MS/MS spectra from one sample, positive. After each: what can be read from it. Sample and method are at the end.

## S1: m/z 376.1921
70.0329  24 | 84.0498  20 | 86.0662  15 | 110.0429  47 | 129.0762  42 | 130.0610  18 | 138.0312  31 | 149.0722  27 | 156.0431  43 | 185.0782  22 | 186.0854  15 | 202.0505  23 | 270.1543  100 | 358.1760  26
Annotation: Unknown. Observed at 147 s.

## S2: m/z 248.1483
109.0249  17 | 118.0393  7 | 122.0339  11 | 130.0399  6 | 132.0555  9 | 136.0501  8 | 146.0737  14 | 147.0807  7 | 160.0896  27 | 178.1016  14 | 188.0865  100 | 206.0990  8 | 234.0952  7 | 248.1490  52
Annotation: By mass alone: 118.0393 C6H4N3+. Observed at 149 s.

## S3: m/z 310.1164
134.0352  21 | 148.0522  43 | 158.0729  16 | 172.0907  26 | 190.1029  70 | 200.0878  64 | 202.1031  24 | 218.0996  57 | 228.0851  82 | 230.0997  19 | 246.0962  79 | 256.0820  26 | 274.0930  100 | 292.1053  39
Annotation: Losses from the precursor: H2O to 292.1053. Observed at 153 s.

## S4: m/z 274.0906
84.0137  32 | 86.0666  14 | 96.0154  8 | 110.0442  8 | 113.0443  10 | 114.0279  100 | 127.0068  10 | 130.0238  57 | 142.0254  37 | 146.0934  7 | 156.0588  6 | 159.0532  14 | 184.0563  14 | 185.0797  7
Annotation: Ranked ion formulas (unconfirmed): C9H17NNaO7+ (score 0.12, explains 57%). Observed at 154 s.

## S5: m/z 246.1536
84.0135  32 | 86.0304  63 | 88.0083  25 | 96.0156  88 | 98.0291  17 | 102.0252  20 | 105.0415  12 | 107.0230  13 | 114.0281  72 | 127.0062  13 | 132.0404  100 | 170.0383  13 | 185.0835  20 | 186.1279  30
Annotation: No annotation. Observed at 155 s.

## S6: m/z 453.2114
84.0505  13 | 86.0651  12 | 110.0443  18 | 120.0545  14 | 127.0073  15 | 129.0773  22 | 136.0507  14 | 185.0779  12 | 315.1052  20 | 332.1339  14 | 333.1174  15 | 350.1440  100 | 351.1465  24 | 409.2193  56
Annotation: Losses from the precursor: CO2 to 409.2193. Observed at 159 s.

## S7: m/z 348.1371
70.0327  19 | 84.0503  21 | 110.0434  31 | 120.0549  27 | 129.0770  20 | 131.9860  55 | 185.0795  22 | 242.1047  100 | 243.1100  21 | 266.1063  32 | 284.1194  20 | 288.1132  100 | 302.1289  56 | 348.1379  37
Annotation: Losses from the precursor: CH2O2 + H2O to 284.1194. By mass alone: 120.0549 C6H6N3+. Observed at 168 s.

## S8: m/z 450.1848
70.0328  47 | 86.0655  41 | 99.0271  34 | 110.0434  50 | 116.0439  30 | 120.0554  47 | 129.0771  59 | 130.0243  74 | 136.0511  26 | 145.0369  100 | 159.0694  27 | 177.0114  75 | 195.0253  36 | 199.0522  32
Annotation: By mass alone: 120.0554 C6H6N3+. Observed at 168 s.

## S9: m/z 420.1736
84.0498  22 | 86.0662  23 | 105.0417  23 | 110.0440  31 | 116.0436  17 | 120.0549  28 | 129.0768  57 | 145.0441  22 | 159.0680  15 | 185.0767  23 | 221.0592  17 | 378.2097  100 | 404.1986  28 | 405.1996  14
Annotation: By mass alone: 120.0549 C6H6N3+. Observed at 170 s.

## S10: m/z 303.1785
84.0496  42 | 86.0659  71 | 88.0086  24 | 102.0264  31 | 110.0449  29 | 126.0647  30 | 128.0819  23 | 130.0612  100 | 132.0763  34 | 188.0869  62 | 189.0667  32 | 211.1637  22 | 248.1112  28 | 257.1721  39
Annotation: Losses from the precursor: CH2O2 to 257.1721. Observed at 172 s.

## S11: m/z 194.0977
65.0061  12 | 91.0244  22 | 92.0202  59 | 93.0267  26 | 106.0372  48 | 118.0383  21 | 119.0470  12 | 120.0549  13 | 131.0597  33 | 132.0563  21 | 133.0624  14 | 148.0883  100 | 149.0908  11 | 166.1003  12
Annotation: Unknown. Observed at 172 s.

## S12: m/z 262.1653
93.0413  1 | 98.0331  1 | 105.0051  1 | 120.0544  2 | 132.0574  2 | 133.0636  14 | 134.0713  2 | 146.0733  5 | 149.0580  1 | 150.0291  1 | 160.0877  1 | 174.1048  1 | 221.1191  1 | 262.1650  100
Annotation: By mass alone: 134.0713 C7H8N3+. Observed at 173 s.

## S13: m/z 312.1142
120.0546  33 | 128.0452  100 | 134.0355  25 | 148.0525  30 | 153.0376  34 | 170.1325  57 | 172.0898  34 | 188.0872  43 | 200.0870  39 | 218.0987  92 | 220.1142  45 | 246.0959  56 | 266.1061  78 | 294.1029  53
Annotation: Losses from the precursor: H2O to 294.1029. Ranked ion formulas (unconfirmed): C17H15FN3O2+ (score 0.80, explains 72%). The first would be C17H14FN3O2 as [M+H]+. Under C17H15FN3O2+: assigned ions: 294.1029 C17H13FN3O+, 218.0987 C13H13FNO+, 200.0870 C13H11FN+, 188.0872 C12H11FN+, 148.0525 C4H7FN3O2+, 128.0452 C4H6N3O2+. Observed at 180 s.

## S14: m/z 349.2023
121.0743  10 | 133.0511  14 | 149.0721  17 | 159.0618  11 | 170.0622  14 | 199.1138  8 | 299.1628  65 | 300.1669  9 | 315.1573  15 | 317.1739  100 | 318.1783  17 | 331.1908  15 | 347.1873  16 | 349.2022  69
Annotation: Likely formula C20H28O5 ([M+H]+, ion C20H29O5+). Confidence 0.78. Observed at 186 s.
Assigned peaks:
  299.1628 C19H23O3+
  317.1739 C19H25O4+
  331.1908 C20H27O4+
  349.2022 C20H29O5+ precursor
Structure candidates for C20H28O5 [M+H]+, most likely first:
  COC(=O)CC1CCC2C3CC(=O)CC3(C)CCC2C12COC(=O)C2 (10%)
  not listed (90%)

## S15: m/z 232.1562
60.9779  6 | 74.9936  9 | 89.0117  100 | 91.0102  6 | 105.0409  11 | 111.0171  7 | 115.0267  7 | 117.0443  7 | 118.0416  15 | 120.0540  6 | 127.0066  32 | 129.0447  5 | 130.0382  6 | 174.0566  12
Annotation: By mass alone: 129.0447 C8H5N2+, 117.0443 C7H5N2+. Observed at 195 s.

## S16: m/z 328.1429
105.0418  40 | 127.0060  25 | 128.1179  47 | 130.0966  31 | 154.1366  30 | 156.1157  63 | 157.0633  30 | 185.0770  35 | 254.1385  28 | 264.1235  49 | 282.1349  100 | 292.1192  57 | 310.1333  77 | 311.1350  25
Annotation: By mass alone: 130.0966 C5H12N3O+, 128.1179 C6H14N3+. Observed at 202 s.

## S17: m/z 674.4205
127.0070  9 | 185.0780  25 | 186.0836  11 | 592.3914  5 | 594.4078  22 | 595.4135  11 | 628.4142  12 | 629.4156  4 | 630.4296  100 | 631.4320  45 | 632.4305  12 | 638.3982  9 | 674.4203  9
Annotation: Losses from the precursor: CO2 to 630.4296, CH2O2 to 628.4142. Observed at 208 s.

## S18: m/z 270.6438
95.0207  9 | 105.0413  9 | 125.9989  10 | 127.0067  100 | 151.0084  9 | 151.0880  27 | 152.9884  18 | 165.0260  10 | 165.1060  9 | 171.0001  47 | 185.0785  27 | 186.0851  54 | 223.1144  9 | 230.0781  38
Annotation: No annotation. Observed at 209 s.

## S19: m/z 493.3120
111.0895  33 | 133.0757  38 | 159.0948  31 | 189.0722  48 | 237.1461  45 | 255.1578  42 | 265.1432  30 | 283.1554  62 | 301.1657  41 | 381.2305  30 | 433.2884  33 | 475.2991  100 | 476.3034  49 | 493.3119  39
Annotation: Losses from the precursor: H2O to 475.2991, C2H4O2 to 433.2884. By mass alone: 133.0757 C8H9N2+. Observed at 213 s.

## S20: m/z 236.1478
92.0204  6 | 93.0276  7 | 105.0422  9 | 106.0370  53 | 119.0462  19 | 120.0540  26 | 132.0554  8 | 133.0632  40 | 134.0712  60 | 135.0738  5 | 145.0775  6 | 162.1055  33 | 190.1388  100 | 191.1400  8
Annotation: Unknown. Observed at 214 s.

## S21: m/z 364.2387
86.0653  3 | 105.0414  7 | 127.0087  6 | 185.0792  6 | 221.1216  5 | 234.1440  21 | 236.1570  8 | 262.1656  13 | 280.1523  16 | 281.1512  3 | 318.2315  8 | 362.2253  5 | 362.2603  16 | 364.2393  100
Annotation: Losses from the precursor: CH2O2 to 318.2315. Observed at 215 s.

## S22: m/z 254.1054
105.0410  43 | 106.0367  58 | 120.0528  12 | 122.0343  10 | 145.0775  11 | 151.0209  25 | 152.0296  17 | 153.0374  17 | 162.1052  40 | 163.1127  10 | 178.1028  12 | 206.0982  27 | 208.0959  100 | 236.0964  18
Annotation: By mass alone: 122.0343 C5H4N3O+. Observed at 217 s.

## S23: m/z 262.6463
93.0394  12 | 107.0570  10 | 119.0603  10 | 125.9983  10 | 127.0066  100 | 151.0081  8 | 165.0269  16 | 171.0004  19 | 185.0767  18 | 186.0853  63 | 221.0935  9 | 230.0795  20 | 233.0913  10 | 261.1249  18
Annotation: No confident match or formula. Observed at 220 s.

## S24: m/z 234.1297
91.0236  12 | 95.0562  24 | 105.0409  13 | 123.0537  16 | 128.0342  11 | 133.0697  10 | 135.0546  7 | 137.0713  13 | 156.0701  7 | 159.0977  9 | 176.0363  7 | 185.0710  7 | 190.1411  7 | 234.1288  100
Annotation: Losses from the precursor: C2H5NO2 to 159.0977. Observed at 221 s.

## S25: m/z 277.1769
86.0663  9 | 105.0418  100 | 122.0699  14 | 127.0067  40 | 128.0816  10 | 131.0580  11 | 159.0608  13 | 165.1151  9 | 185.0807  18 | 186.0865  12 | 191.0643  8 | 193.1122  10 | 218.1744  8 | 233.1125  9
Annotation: By mass alone: 128.0816 C5H10N3O+. Observed at 223 s.

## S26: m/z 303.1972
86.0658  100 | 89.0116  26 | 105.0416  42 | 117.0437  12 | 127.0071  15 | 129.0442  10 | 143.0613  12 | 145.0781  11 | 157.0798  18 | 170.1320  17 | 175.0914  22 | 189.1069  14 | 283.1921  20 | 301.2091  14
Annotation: Not annotated. Observed at 238 s.

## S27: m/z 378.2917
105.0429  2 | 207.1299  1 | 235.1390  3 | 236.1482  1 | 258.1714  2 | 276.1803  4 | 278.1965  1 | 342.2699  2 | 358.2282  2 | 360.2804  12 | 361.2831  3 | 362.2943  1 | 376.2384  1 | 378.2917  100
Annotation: Losses from the precursor: H2O to 360.2804, 2 H2O to 342.2699. Observed at 239 s.

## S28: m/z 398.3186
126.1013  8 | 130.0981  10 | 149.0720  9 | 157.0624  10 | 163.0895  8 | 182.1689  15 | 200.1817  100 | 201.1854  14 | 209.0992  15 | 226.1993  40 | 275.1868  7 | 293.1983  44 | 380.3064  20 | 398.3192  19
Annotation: Losses from the precursor: H2O to 380.3064. Observed at 239 s.

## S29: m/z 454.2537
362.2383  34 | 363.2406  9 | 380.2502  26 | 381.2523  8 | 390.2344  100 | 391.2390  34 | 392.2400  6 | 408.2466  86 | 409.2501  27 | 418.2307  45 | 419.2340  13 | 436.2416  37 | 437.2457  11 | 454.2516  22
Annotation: Losses from the precursor: H2O to 436.2416, 2 H2O to 418.2307, CH2O2 to 408.2466. Observed at 240 s.

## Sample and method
Organism: Lepiota spheniscuspora
Instrument: impact HD
Setting: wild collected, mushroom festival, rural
Material: mushroom fruiting body tissue
Extract: methanol
Title: Mount Pisgah Mushrooms 2019 Samples
